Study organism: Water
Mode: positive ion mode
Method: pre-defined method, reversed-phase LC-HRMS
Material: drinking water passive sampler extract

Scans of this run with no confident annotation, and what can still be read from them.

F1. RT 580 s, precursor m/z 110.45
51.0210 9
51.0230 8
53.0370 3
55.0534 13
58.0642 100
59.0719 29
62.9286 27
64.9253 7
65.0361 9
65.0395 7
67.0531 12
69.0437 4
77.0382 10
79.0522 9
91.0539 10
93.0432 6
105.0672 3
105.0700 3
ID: No annotation.

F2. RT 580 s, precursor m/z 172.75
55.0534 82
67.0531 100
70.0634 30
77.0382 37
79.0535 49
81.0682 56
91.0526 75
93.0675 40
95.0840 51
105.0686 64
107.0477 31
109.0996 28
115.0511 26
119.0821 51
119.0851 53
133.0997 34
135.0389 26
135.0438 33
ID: No confident match or formula.

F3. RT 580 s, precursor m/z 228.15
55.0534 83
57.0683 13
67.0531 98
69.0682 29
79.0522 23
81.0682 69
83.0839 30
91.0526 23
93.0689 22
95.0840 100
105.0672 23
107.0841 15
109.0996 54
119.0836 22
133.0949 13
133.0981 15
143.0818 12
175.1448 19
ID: Unassigned.

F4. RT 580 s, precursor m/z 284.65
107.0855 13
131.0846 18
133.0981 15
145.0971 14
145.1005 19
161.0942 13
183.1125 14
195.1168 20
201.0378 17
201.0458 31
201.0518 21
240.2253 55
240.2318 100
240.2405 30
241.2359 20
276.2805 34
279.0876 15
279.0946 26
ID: Unassigned.

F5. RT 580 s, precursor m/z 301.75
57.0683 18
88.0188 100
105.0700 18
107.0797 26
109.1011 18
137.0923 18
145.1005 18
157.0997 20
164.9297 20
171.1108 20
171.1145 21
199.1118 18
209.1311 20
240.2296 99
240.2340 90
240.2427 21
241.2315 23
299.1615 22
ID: No confident match or formula.

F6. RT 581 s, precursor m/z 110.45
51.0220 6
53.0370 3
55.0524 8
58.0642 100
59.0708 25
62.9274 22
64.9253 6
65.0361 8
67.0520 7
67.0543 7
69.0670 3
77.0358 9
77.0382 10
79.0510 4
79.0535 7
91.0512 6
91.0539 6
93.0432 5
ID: Unassigned.

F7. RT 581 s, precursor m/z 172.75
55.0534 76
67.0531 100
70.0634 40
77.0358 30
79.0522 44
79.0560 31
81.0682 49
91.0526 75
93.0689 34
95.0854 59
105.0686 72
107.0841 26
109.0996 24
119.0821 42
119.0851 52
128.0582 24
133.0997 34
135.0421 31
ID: Unassigned.

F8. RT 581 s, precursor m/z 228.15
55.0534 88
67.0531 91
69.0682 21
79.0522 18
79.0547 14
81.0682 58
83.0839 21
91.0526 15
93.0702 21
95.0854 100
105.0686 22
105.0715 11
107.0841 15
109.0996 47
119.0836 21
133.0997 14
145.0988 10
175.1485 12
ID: Small ions: 95.0854 C7H11+, 93.0702 C7H9+, 79.0547 C6H7+.

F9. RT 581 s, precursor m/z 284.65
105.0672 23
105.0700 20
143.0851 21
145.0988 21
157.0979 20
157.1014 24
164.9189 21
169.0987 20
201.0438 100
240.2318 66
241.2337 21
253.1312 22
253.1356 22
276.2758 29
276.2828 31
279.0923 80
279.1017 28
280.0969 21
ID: Unassigned.

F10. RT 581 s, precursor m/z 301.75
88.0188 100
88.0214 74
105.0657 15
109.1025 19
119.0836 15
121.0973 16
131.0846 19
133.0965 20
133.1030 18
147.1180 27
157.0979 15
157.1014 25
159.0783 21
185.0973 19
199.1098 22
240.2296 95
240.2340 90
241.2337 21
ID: Unknown.

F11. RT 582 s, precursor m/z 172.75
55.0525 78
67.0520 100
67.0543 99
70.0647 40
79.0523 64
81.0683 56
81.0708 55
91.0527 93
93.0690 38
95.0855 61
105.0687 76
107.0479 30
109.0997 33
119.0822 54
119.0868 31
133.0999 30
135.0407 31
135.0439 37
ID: No annotation.

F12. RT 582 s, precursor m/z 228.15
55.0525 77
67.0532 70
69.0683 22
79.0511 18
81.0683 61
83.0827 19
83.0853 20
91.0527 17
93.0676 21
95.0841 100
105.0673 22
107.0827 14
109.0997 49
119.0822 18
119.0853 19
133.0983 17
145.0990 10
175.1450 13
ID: Small ions: 119.0853 C9H11+, 83.0853 C6H11+.

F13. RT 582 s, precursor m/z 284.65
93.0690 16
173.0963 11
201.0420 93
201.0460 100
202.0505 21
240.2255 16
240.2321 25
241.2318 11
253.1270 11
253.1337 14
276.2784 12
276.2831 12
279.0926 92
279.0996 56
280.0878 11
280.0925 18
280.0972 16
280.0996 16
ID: Not annotated.

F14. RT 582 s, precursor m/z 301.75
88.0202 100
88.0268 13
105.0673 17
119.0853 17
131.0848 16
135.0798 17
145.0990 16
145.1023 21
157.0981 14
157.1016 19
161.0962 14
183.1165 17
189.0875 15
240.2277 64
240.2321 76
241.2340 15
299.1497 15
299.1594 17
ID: Not annotated.

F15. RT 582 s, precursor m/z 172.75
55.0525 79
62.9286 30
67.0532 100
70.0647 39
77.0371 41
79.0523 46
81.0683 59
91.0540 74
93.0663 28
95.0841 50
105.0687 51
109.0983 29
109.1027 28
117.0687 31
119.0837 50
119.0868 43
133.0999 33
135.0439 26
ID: No confident match or formula.
